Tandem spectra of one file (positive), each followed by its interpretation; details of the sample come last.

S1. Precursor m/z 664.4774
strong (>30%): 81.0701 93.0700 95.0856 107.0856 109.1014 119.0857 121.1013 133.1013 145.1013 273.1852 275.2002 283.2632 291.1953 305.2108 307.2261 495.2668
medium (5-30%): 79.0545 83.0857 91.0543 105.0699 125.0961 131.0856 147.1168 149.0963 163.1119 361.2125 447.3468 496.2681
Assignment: Ranked ion formulas (unconfirmed): C38H66NO8+, score 0.54. The first would be C38H65NO8 as [M+H]+. Assuming C38H66NO8+: fragments: 447.3468 C28H47O4+, 307.2261 C19H31O3+, 305.2108 C19H29O3+, 291.1953 C18H27O3+, 283.2632 C18H35O2+, 275.2002 C18H27O2+, 273.1852 C18H25O2+, 163.1119 C11H15O+, 149.0963 C10H13O+, 147.1168 C11H15+, 145.1013 C11H13+, 133.1013 C10H13+, 131.0856 C10H11+, 125.0961 C8H13O+, 121.1013 C9H13+, 119.0857 C9H11+, 109.1014 C8H13+, 107.0856 C8H11+, 105.0699 C8H9+, 95.0856 C7H11+, 93.0700 C7H9+, 91.0543 C7H7+, 83.0857 C6H11+, 81.0701 C6H9+, 79.0545 C6H7+. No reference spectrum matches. Eluted at 343 s.

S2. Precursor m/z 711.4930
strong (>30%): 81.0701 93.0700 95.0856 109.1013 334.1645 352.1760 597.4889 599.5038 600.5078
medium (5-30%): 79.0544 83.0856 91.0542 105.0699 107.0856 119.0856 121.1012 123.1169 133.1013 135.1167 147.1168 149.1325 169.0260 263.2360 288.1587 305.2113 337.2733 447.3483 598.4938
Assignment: Tentatively CCCCCC=CCC=CCCCCCCCC(=O)OCC(COP(=O)(O)OC)OC(=O)CCCCCCCC=CCC=CCCCCC or a related isomer (C40H71O8P, [M+H]+). Eluted at 344 s.
Ranked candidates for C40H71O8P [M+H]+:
CCCCCC=CCC=CCCCCCCCC(=O)OCC(COP(=O)(O)OC)OC(=O)CCCCCCCC=CCC=CCCCCC (0.54)
other (0.46)
Peaks:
79.0544: C6H7+
81.0701: C6H9+
83.0856: C6H11+
91.0542: C7H7+
93.0700: C7H9+
95.0856: C7H11+
105.0699: C8H9+
107.0856: C8H11+
109.1013: C8H13+
119.0856: C9H11+
121.1012: C9H13+
123.1169: C9H15+
133.1013: C10H13+
135.1167: C10H15+
147.1168: C11H15+
149.1325: C11H17+
169.0260: C4H10O5P+
263.2360: C18H31O+
305.2113: C19H29O3+
337.2733: C21H37O3+
447.3483: C28H47O4+
599.5038: C39H67O4+

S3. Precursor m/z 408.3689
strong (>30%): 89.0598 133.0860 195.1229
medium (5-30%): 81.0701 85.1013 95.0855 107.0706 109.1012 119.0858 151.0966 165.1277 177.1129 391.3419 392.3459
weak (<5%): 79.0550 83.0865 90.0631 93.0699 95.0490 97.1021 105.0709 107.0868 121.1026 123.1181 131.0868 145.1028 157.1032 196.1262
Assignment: Tentatively 2-[2-[2-(2-tetradecoxyethoxy)ethoxy]ethoxy]ethanol, CCCCCCCCCCCCCCOCCOCCOCCOCCO or a related isomer (C22H46O5, [M+NH4]+). Class: Organooxygen compounds. Eluted at 344 s.
Ranked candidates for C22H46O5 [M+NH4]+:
2-[2-[2-(2-tetradecoxyethoxy)ethoxy]ethoxy]ethanol, CCCCCCCCCCCCCCOCCOCCOCCOCCO (0.68)
other (0.32)
Peaks:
81.0701: C6H9+
85.1013: C6H13+
93.0699: C7H9+
95.0490: C6H7O+
95.0855: C7H11+
107.0706: C4H11O3+
109.1012: C8H13+
119.0858: C9H11+
151.0966: C6H15O4+
165.1277: C11H17O+
195.1229: C8H19O5+
391.3419: C22H47O5+ (loss of NH3)

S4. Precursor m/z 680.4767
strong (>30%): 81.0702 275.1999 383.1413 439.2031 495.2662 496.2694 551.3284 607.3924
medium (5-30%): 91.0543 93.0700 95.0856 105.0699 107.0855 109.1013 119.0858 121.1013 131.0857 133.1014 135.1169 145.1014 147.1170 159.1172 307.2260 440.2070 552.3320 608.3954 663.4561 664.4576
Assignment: Tentatively Tris(2,4-di-tert-butylphenyl)phosphate, CC(C)(C)c1ccc(OP(=O)(Oc2ccc(C(C)(C)C)cc2C(C)(C)C)Oc2ccc(C(C)(C)C)cc2C(C)(C)C)c(C(C)(C)C)c1 (C42H63O4P, [M+NH4]+). This scan alone may not settle the call. Eluted at 344 s.
Ranked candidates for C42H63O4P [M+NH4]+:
Tris(2,4-di-tert-butylphenyl)phosphate, CC(C)(C)c1ccc(OP(=O)(Oc2ccc(C(C)(C)C)cc2C(C)(C)C)Oc2ccc(C(C)(C)C)cc2C(C)(C)C)c(C(C)(C)C)c1 (0.64)
other (0.36)
Peaks:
81.0702: C6H9+
91.0543: C7H7+
93.0700: C7H9+
95.0856: C7H11+
105.0699: C8H9+
107.0855: C8H11+
109.1013: C8H13+
119.0858: C9H11+
121.1013: C9H13+
131.0857: C10H11+
133.1014: C10H13+
135.1169: C10H15+
145.1014: C11H13+
147.1170: C11H15+
159.1172: C12H15+
383.1413: C22H24O4P+
439.2031: C26H32O4P+
495.2662: C30H40O4P+
551.3284: C34H48O4P+
607.3924: C38H56O4P+ (loss of C4H11N)
663.4561: C42H64O4P+ (loss of NH3)

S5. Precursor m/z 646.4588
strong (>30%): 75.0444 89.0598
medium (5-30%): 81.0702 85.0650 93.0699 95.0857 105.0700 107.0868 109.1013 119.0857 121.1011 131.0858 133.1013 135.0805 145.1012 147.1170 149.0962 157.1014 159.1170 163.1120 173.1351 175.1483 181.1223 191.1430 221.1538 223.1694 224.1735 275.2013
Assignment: Fragments with one fitting formula: 163.1120 C11H15O+, 159.1170 C12H15+, 157.1014 C12H13+, 147.1170 C11H15+, 145.1012 C11H13+, 133.1013 C10H13+, 131.0858 C10H11+, 121.1011 C9H13+, 119.0857 C9H11+, 109.1013 C8H13+, 105.0700 C8H9+, 95.0857 C7H11+, 93.0699 C7H9+, 89.0598 C4H9O2+, 81.0702 C6H9+, 75.0444 C3H7O2+. Often a marker: 89.0598 (polyethylene glycol unit); isomers are possible. Ranked ion formulas (unconfirmed): C38H65NO5P+, score 0.16. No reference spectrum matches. Eluted at 345 s.

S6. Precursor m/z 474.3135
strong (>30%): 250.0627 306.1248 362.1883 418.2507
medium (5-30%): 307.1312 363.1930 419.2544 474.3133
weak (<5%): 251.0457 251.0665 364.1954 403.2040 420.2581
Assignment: Ion formula probably C28H45NO3P+. Class: Benzene and substituted derivatives. Eluted at 345 s.
Ranked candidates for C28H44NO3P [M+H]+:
CC(C)(C)c1ccc(OP(N)(=O)Oc2ccc(C(C)(C)C)cc2C(C)(C)C)c(C(C)(C)C)c1 (in silico) (0.18)
other (0.82)
Peaks:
250.0627: C12H13NO3P+
306.1248: C16H21NO3P+
362.1883: C20H29NO3P+
418.2507: C24H37NO3P+ (loss of C4H8)
474.3133: C28H45NO3P+ (precursor)

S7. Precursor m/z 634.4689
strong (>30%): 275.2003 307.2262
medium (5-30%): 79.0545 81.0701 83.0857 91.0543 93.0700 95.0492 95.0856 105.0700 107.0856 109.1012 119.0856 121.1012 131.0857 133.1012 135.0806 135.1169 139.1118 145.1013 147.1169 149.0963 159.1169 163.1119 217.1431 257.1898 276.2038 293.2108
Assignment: Ion formula probably C37H64NO7+. Eluted at 346 s.
Peaks:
79.0545: C6H7+
81.0701: C6H9+
83.0857: C6H11+
91.0543: C7H7+
93.0700: C7H9+
95.0492: C6H7O+
95.0856: C7H11+
105.0700: C8H9+
107.0856: C8H11+
109.1012: C8H13+
119.0856: C9H11+
121.1012: C9H13+
131.0857: C10H11+
133.1012: C10H13+
135.0806: C9H11O+
135.1169: C10H15+
139.1118: C9H15O+
145.1013: C11H13+
147.1169: C11H15+
149.0963: C10H13O+
159.1169: C12H15+
163.1119: C11H15O+
217.1431: C11H21O4+
257.1898: C18H25O+
275.2003: C18H27O2+
293.2108: C18H29O3+
307.2262: C19H31O3+

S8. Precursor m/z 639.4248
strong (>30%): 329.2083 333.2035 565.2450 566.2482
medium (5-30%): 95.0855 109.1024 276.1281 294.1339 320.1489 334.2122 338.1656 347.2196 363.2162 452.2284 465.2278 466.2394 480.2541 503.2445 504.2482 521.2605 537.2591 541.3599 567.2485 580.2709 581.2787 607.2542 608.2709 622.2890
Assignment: Fragments with one fitting formula: 95.0855 C7H11+. No confident formula. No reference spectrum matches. Eluted at 346 s.

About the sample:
Organism or sample type: Zea mays
MS platform: Q-Exactive
Preparation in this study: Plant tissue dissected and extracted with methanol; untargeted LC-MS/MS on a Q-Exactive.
Sample metadata: treatment: untreated control; material: corn plant tissue; extract: methanol
Dataset: Corn-Bacillus Interaction V
Tags: Metabolomics, LC-MS/MS, Corn, Plant Microbe interaction
MassIVE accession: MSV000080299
